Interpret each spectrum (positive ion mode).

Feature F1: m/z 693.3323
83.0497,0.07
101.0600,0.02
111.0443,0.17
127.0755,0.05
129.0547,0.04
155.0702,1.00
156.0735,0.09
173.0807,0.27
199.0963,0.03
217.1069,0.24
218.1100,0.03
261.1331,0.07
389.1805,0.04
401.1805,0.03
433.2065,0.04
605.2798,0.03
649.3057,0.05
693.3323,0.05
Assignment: Assigned ions: 261.1331 C12H21O6+, 217.1069 C10H17O5+, 111.0443 C6H7O2+. C32H53O16+; most likely C32H52O16 as [M+H]+. No structure assigned. It comes off at 309 s.

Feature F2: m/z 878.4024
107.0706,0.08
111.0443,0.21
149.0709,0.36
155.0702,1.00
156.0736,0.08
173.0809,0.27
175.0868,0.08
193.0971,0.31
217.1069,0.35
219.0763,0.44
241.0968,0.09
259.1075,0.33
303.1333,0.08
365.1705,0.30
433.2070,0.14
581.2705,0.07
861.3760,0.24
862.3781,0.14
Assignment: Ion formula probably C41H60N5O16+. It comes off at 307 s.

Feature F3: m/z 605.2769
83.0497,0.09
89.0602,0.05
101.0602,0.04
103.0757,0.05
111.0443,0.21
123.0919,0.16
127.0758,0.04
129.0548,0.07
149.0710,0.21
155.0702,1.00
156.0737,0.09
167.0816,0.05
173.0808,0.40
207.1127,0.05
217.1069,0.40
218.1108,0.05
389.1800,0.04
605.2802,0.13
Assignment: Ion formula probably C28H45O14+. A better scan would help confirm this. It comes off at 302 s.

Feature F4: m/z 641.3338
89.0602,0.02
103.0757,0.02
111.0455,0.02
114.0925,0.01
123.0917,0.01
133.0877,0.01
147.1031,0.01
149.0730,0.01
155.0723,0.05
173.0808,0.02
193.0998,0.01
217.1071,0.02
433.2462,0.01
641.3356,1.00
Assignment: Peaks explained: 217.1071 C10H17O5+, 103.0757 C5H11O2+. Ion formula probably C29H53O15+. It comes off at 300 s.
Ranked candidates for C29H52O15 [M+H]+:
  C=CC(=O)OCCOCCOCCOCCOCCOCCOCCOCCOCCOCCOC(=O)CCCCC(=O)O 30%
  other 70%

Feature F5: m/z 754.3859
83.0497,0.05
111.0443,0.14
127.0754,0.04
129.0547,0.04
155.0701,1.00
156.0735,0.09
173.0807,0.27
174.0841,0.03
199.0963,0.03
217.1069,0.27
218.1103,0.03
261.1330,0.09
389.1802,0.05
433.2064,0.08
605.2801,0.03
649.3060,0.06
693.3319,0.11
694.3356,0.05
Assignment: Peaks explained: 217.1069 C10H17O5+, 111.0443 C6H7O2+. C34H60NO17+; most likely C34H56O17 as [M+NH4]+. No structure assigned. It comes off at 308 s.

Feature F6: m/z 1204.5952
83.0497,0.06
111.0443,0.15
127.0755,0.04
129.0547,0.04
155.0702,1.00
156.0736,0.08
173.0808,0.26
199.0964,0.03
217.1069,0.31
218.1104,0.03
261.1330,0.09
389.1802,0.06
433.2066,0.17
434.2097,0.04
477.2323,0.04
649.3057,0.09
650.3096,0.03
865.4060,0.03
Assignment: C54H94NO28+; most likely C54H90O28 as [M+NH4]+. No structure assigned. It comes off at 313 s.

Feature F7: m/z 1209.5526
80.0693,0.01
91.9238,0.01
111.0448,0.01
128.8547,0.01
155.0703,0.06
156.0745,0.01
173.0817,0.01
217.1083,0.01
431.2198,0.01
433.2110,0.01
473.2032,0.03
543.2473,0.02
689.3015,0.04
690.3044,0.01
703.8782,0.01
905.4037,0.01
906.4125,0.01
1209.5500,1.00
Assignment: C54H90NaO28+; most likely C54H90O28 as [M+Na]+. No structure assigned. This ion alone may not settle the call. It comes off at 312 s.

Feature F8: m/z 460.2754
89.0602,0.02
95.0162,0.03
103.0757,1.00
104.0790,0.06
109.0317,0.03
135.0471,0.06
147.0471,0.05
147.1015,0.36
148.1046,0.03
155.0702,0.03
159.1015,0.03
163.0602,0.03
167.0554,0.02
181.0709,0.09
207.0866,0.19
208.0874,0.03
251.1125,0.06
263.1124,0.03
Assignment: Candidate ion formulas, none certain: C23H42NO6S+ (score 0.43, explains 89%). It comes off at 300 s.

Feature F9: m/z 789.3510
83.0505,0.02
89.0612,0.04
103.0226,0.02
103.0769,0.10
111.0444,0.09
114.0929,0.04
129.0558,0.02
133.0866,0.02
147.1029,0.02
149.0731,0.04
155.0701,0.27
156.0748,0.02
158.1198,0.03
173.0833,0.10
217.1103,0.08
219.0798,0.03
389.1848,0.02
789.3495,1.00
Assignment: By mass alone: 114.0929 C6H12NO+, 103.0769 C5H11O2+, 89.0612 C4H9O2+, 83.0505 C5H7O+. It comes off at 305 s.

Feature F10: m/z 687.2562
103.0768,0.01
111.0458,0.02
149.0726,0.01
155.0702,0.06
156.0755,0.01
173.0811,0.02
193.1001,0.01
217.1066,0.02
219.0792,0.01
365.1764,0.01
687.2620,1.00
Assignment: By mass alone: 111.0458 C6H7O2+, 103.0768 C5H11O2+. It comes off at 295 s.

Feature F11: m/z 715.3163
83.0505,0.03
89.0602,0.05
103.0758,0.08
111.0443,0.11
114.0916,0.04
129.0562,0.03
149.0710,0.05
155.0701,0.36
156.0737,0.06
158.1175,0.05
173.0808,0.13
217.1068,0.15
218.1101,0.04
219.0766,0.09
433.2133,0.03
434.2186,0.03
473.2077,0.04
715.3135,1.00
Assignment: C32H52NaO16+; most likely C32H52O16 as [M+Na]+. No structure assigned. This ion alone may not settle the call. It comes off at 310 s.

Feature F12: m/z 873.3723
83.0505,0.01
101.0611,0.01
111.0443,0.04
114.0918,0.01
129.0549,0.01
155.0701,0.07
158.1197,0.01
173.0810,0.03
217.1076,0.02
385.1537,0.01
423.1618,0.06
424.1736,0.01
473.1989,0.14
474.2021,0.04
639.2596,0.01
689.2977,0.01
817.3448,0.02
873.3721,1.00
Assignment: Ion formula probably C39H62NaO20+. This ion alone may not settle the call. It comes off at 303 s.

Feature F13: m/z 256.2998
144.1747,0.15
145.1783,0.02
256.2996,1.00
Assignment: Composition C17H38N+; not identified further. It comes off at 307 s.

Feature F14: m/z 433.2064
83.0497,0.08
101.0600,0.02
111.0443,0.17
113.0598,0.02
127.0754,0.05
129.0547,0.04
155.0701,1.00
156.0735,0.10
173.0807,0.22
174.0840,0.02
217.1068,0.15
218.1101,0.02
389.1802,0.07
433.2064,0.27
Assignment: Assigned ions: 217.1068 C10H17O5+, 111.0443 C6H7O2+, 83.0497 C5H7O+. Tentatively 1,4,7,14,17,20-hexaoxacyclohexacosane-8,13,21,26-tetrone, O=C1CCCCC(=O)OCCOCCOC(=O)CCCCC(=O)OCCOCCO1 (C20H32O10, [M+H]+). Class: Carboxylic acids and derivatives. It comes off at 296 s.
Ranked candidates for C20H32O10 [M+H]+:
  1,4,7,14,17,20-hexaoxacyclohexacosane-8,13,21,26-tetrone, O=C1CCCCC(=O)OCCOCCOC(=O)CCCCC(=O)OCCOCCO1 67%
  other 33%

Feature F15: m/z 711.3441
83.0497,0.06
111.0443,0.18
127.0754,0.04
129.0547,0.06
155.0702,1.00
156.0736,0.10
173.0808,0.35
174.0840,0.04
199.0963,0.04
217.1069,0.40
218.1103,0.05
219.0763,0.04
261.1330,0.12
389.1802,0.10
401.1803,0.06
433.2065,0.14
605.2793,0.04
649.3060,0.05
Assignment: Fragments: 433.2065 C20H33O10+, 261.1330 C12H21O6+, 217.1069 C10H17O5+, 111.0443 C6H7O2+. Ion formula probably C32H55O17+. It comes off at 308 s.

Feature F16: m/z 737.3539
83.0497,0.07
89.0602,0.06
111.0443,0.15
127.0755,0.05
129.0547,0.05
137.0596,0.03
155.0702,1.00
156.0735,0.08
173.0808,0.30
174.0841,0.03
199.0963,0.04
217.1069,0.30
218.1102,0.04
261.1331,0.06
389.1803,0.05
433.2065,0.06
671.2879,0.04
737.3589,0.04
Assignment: Ion formula probably C34H57O17+. This ion alone may not settle the call. It comes off at 298 s.

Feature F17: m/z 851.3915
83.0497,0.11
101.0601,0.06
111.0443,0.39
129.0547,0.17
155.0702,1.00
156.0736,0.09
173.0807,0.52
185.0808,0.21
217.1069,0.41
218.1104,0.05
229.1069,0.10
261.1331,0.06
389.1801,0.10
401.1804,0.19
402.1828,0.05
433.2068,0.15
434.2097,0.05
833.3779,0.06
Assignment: Assigned ions: 217.1069 C10H17O5+, 111.0443 C6H7O2+. Ion formula probably C39H63O20+. It comes off at 306 s.

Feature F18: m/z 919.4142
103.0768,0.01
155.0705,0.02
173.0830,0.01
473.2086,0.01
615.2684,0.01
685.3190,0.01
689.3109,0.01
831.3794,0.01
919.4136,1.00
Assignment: C41H68NaO21+; most likely C41H68O21 as [M+Na]+. No structure assigned. This ion alone may not settle the call. It comes off at 314 s.

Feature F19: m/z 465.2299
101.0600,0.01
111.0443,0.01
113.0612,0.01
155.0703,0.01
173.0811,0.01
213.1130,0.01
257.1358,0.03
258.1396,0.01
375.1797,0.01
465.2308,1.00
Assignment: C21H37O11+; most likely C21H36O11 as [M+H]+. No structure assigned. A better scan would help confirm this. It comes off at 297 s.

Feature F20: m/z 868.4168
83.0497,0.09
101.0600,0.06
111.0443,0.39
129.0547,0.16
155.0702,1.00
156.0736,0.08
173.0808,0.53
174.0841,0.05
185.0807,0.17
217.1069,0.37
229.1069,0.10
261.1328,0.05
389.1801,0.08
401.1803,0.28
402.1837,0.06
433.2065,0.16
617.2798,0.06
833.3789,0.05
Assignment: Main product ions: 217.1069 C10H17O5+, 111.0443 C6H7O2+. Ion formula probably C39H66NO20+. It comes off at 303 s.

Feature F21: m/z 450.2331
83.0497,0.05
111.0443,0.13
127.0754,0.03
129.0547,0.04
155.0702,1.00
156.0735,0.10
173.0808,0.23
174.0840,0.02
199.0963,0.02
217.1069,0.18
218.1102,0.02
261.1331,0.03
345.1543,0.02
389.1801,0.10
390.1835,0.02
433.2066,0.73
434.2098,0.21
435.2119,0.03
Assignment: Peaks explained: 433.2066 C20H33O10+, 217.1069 C10H17O5+, 111.0443 C6H7O2+. [M+NH4]+ of C20H32O10, probably 1,4,7,14,17,20-hexaoxacyclohexacosane-8,13,21,26-tetrone, O=C1CCCCC(=O)OCCOCCOC(=O)CCCCC(=O)OCCOCCO1. Class: Carboxylic acids and derivatives. It comes off at 300 s.
Ranked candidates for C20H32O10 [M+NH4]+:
  1,4,7,14,17,20-hexaoxacyclohexacosane-8,13,21,26-tetrone, O=C1CCCCC(=O)OCCOCCOC(=O)CCCCC(=O)OCCOCCO1 74%
  other 26%

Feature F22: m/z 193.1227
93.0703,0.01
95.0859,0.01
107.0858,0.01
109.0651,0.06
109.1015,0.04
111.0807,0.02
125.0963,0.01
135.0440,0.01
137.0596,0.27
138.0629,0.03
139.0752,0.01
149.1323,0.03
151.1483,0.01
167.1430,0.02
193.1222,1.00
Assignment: Fragment formulas: 149.1323 C11H17+, 137.0596 C8H9O2+, 111.0807 C7H11O+, 109.1015 C8H13+, 109.0651 C7H9O+, 95.0859 C7H11+. C12H17O2+; most likely C12H16O2 as [M+H]+. No structure assigned. It comes off at 296 s.

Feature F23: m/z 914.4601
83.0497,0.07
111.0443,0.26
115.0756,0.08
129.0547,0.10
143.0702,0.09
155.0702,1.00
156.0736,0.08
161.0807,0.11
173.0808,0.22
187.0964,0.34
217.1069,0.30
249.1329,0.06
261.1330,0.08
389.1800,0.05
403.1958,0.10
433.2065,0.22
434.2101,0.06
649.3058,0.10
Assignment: Fragment formulas: 217.1069 C10H17O5+, 187.0964 C9H15O4+, 111.0443 C6H7O2+. C41H72NO21+; most likely C41H68O21 as [M+NH4]+. No structure assigned. It comes off at 314 s.

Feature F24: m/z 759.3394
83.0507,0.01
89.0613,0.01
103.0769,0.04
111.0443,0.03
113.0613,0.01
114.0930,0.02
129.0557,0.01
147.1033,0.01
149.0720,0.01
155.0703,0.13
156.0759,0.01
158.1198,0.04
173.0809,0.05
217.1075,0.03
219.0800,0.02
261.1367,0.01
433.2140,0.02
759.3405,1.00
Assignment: C34H56NaO17+; most likely C34H56O17 as [M+Na]+. No structure assigned. This ion alone may not settle the call. It comes off at 314 s.

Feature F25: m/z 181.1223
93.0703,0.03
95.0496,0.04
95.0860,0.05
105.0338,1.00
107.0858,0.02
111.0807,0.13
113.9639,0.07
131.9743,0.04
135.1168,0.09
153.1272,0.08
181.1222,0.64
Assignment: Ion formula probably C11H17O2+. Possibly formed in the source. Much of the strong signal is not assigned to this ion. It comes off at 306 s.

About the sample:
Organism: Homo sapiens
Mass spectrometer: Q Exactive
Preparation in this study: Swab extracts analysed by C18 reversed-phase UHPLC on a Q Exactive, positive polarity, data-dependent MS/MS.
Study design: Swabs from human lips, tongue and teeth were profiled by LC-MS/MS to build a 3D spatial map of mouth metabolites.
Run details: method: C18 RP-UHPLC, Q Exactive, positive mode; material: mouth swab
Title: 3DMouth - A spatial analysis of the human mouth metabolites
